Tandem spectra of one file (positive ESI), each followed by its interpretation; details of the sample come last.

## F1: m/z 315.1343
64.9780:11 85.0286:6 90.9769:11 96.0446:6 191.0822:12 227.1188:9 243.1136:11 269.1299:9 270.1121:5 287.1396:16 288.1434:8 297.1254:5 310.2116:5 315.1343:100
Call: Ion formula probably C17H19N2O4+. Retention time: 234 s.
Assigned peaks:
  m/z 315.1343 C17H19N2O4+ precursor
  m/z 287.1396 C16H19N2O3+
  m/z 270.1121 C16H16NO3+
  m/z 269.1299 C16H17N2O2+
  m/z 243.1136 C14H15N2O2+
  m/z 227.1188 C14H15N2O+
  m/z 191.0822 C10H11N2O2+
  m/z 96.0446 C5H6NO+
  m/z 85.0286 C4H5O2+

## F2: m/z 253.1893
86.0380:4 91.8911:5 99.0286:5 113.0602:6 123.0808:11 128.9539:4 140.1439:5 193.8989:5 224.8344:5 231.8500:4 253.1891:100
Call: Ion formula C12H26N2NaO2+; adduct and structure open. Another ion of the same compound would help confirm this. Retention time: 230 s.

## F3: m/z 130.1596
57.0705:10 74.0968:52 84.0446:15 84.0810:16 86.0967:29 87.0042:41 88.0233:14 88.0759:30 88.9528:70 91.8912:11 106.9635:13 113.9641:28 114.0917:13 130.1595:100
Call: Ion formula probably C8H20N+. This scan alone may not settle the call. Retention time: 221 s.

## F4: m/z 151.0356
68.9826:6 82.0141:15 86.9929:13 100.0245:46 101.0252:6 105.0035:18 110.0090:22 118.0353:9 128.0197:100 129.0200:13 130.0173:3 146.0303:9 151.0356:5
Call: Probably not a sample metabolite as such: magnesium adduct ion, MgC5H7N2O2+. Retention time: 243 s.

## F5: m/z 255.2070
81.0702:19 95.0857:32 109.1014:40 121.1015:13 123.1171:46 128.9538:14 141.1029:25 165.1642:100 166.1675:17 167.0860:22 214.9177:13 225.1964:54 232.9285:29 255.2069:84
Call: Ion formula probably C14H27N2O2+. Retention time: 222 s.
Assigned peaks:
  m/z 255.2069 C14H27N2O2+ precursor
  m/z 225.1964 C13H25N2O+
  m/z 165.1642 C12H21+
  m/z 141.1029 C7H13N2O+
  m/z 123.1171 C9H15+
  m/z 121.1015 C9H13+
  m/z 109.1014 C8H13+
  m/z 95.0857 C7H11+
  m/z 81.0702 C6H9+

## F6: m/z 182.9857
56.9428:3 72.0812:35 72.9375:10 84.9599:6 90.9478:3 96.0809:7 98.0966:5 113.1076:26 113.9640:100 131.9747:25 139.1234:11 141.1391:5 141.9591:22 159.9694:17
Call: Likely inorganic or metal-containing ion. Retention time: 227 s.

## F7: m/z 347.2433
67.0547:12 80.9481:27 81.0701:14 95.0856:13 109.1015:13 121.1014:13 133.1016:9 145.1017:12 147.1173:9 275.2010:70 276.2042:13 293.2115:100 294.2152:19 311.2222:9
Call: Likely formula C18H34O6 ([M+H]+, ion C18H35O6+). Class: Fatty Acyls. Retention time: 226 s.
Chance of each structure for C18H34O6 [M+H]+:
  Phloionic acid, O=C(O)CCCCCCCC(O)C(O)CCCCCCCC(=O)O, p=0.30
  not listed, p=0.70
Assigned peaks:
  m/z 311.2222 C18H31O4+
  m/z 293.2115 C18H29O3+
  m/z 275.2010 C18H27O2+
  m/z 147.1173 C11H15+
  m/z 145.1017 C11H13+
  m/z 133.1016 C10H13+
  m/z 121.1014 C9H13+
  m/z 109.1015 C8H13+
  m/z 95.0856 C7H11+
  m/z 81.0701 C6H9+
  m/z 67.0547 C5H7+

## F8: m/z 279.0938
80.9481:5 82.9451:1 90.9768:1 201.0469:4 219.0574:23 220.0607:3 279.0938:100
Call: Ion formula probably C18H16OP+. Retention time: 252 s.

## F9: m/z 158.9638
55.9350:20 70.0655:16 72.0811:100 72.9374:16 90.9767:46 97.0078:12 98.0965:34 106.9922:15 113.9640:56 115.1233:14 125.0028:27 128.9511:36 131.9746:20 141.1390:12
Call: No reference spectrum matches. No formula scored well. Retention time: 215 s.

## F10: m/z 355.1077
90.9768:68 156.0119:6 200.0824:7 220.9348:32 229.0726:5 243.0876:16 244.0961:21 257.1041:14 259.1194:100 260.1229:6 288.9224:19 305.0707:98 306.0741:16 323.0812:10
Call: Likely formula C14H18N4O5S ([M+H]+, ion C14H19N4O5S+). This scan alone may not settle the call. Retention time: 225 s.
Assigned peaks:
  m/z 323.0812 C13H15N4O4S+
  m/z 305.0707 C13H13N4O3S+
  m/z 259.1194 C13H15N4O2+
  m/z 257.1041 C13H13N4O2+
  m/z 244.0961 C12H12N4O2+•
  m/z 243.0876 C12H11N4O2+
  m/z 229.0726 C11H9N4O2+
  m/z 200.0824 C11H10N3O+
  m/z 156.0119 C6H6NO2S+

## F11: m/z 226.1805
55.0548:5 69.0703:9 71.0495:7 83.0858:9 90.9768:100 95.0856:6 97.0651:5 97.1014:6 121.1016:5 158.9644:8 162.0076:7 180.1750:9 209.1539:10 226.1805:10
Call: Ion formula probably C13H24NO2+. Some main peaks are unassigned, so the spectrum may be mixed. Retention time: 230 s.

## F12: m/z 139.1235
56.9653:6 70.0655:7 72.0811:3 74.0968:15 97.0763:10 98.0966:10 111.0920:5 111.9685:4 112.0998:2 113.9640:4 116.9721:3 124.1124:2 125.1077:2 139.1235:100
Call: Ion formula probably C8H15N2+. This scan alone may not settle the call. Retention time: 245 s.
Assigned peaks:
  m/z 139.1235 C8H15N2+ precursor
  m/z 125.1077 C7H13N2+
  m/z 111.0920 C6H11N2+
  m/z 98.0966 C6H12N+
  m/z 97.0763 C5H9N2+
  m/z 74.0968 C4H12N+
  m/z 72.0811 C4H10N+
  m/z 70.0655 C4H8N+

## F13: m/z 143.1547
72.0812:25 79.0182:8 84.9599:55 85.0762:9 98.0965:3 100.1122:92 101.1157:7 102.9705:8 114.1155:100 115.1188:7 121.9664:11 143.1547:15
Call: Likely formula C8H18N2 ([M+H]+, ion C8H19N2+). Retention time: 233 s.
Assigned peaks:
  m/z 143.1547 C8H19N2+ precursor
  m/z 100.1122 C6H14N+
  m/z 85.0762 C4H9N2+
  m/z 72.0812 C4H10N+

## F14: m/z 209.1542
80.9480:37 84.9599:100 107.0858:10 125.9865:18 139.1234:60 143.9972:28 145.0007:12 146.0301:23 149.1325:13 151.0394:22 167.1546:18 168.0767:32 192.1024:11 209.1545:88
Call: Ion formula probably C13H21O2+. This scan alone may not settle the call. Some main peaks are unassigned, so the spectrum may be mixed. Retention time: 225 s.

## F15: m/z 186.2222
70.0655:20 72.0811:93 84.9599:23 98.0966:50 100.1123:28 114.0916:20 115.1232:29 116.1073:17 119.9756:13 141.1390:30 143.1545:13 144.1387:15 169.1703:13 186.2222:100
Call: Ion formula probably C12H28N+. Retention time: 236 s.

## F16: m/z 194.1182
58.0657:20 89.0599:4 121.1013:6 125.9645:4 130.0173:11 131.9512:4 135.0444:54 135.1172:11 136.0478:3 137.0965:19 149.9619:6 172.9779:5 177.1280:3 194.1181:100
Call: Likely formula C11H15NO2 ([M+H]+, ion C11H16NO2+). Retention time: 218 s.
Assigned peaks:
  m/z 194.1181 C11H16NO2+ precursor
  m/z 137.0965 C9H13O+
  m/z 135.1172 C10H15+
  m/z 135.0444 C8H7O2+
  m/z 121.1013 C9H13+
  m/z 58.0657 C3H8N+

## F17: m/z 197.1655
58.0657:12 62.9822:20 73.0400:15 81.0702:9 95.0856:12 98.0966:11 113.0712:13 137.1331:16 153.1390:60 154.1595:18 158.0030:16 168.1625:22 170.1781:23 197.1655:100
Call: Ion formula probably C11H21N2O+. Retention time: 227 s.
Chance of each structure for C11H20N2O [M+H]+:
  CC(C)=CCCC(C)=CCNC(N)=O (in silico), p=0.10
  not listed, p=0.90
Assigned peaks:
  m/z 197.1655 C11H21N2O+ precursor
  m/z 154.1595 C10H20N+
  m/z 153.1390 C9H17N2+
  m/z 137.1331 C10H17+
  m/z 113.0712 C5H9N2O+
  m/z 98.0966 C6H12N+
  m/z 95.0856 C7H11+
  m/z 81.0702 C6H9+
  m/z 73.0400 C2H5N2O+
  m/z 58.0657 C3H8N+

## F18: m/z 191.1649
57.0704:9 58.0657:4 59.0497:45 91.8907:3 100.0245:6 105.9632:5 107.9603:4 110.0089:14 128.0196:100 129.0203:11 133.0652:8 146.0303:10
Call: Likely formula C10H22O3 ([M+H]+, ion C10H23O3+). Some main peaks are unassigned, so the spectrum may be mixed. Retention time: 220 s.

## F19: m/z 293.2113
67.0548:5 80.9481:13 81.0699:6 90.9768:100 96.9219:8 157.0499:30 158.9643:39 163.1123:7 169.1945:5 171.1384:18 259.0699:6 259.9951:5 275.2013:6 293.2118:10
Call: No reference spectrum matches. No formula scored well. Low-mass fragments fit 171.1384 C10H19O2+, 163.1123 C11H15O+, 81.0699 C6H9+, 67.0548 C5H7+. Retention time: 226 s.

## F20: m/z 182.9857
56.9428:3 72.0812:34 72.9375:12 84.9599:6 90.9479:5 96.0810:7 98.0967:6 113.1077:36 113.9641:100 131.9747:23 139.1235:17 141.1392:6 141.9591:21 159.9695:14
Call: Likely inorganic or metal-containing ion. Retention time: 249 s.

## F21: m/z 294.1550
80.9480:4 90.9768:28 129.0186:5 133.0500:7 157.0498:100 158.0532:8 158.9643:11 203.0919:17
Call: Likely Triethyl citrate, CCOC(=O)CC(O)(CC(=O)OCC)C(=O)OCC (C12H20O7, [M+NH4]+). Retention time: 219 s.
Chance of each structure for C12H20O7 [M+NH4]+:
  Triethyl citrate, CCOC(=O)CC(O)(CC(=O)OCC)C(=O)OCC, p=0.89
  not listed, p=0.11
Assigned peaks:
  m/z 203.0919 C9H15O5+
  m/z 157.0498 C7H9O4+
  m/z 133.0500 C5H9O4+
  m/z 129.0186 C5H5O4+

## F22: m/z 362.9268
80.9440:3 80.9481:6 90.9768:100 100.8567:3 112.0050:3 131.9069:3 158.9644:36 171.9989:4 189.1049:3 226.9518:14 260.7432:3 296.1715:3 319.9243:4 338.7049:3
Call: Likely inorganic or metal-containing ion. Retention time: 248 s.

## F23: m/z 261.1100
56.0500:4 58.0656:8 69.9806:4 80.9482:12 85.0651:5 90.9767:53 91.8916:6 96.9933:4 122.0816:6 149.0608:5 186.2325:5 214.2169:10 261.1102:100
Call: Ion formula C13H18NaO4+; adduct and structure open. Another ion of the same compound would help confirm this. Retention time: 230 s.

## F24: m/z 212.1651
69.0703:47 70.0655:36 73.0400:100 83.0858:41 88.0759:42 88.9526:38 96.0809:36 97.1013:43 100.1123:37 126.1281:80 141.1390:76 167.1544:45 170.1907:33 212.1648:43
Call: Ion formula C12H22NO2+; adduct and structure open. Retention time: 213 s.
Assigned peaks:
  m/z 212.1648 C12H22NO2+ precursor
  m/z 126.1281 C8H16N+
  m/z 100.1123 C6H14N+
  m/z 97.1013 C7H13+
  m/z 96.0809 C6H10N+
  m/z 88.0759 C4H10NO+
  m/z 83.0858 C6H11+
  m/z 70.0655 C4H8N+
  m/z 69.0703 C5H9+

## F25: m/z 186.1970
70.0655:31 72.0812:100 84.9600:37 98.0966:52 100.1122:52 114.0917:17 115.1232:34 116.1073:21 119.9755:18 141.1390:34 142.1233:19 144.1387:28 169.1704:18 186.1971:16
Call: Likely formula C10H23N3 ([M+H]+, ion C10H24N3+). Retention time: 232 s.
Assigned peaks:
  m/z 186.1971 C10H24N3+ precursor
  m/z 169.1704 C10H21N2+
  m/z 141.1390 C8H17N2+
  m/z 115.1232 C6H15N2+
  m/z 100.1122 C6H14N+
  m/z 98.0966 C6H12N+
  m/z 72.0812 C4H10N+
  m/z 70.0655 C4H8N+

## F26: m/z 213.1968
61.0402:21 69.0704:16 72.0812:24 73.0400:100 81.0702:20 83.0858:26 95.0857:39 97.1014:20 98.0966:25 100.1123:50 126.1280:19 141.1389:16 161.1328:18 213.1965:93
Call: Likely formula C12H24N2O ([M+H]+, ion C12H25N2O+). Retention time: 223 s.
Assigned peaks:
  m/z 213.1965 C12H25N2O+ precursor
  m/z 141.1389 C8H17N2+
  m/z 126.1280 C8H16N+
  m/z 100.1123 C6H14N+
  m/z 98.0966 C6H12N+
  m/z 97.1014 C7H13+
  m/z 95.0857 C7H11+
  m/z 83.0858 C6H11+
  m/z 81.0702 C6H9+
  m/z 73.0400 C2H5N2O+
  m/z 72.0812 C4H10N+
  m/z 69.0704 C5H9+

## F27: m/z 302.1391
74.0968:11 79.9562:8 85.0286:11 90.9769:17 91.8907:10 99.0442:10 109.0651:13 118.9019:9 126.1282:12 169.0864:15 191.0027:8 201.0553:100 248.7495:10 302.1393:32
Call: Likely formula C17H19NO4 ([M+H]+, ion C17H20NO4+). Retention time: 219 s.
Assigned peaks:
  m/z 302.1393 C17H20NO4+ precursor
  m/z 201.0553 C12H9O3+
  m/z 169.0864 C9H13O3+
  m/z 109.0651 C7H9O+
  m/z 99.0442 C5H7O2+
  m/z 85.0286 C4H5O2+
  m/z 74.0968 C4H12N+

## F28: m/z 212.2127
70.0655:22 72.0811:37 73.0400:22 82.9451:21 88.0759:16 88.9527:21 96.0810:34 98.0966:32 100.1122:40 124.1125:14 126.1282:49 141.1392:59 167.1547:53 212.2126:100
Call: Ion formula probably C12H26N3+. Retention time: 246 s.
Assigned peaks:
  m/z 212.2126 C12H26N3+ precursor
  m/z 167.1547 C10H19N2+
  m/z 141.1392 C8H17N2+
  m/z 126.1282 C8H16N+
  m/z 124.1125 C8H14N+
  m/z 100.1122 C6H14N+
  m/z 98.0966 C6H12N+
  m/z 96.0810 C6H10N+
  m/z 72.0811 C4H10N+
  m/z 70.0655 C4H8N+

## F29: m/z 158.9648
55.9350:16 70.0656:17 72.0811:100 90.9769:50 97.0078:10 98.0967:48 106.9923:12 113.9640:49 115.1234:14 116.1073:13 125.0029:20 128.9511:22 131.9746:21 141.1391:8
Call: Likely inorganic or metal-containing ion. This scan alone may not settle the call. Retention time: 237 s.

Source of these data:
Sample origin: Homo sapiens
Mass spectrometer: Q Exactive
Study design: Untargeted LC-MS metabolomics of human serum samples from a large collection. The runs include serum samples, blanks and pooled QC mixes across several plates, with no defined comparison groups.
Material: serum
Study: U19 T1000 Serum Untargeted Metabolomics
Accession: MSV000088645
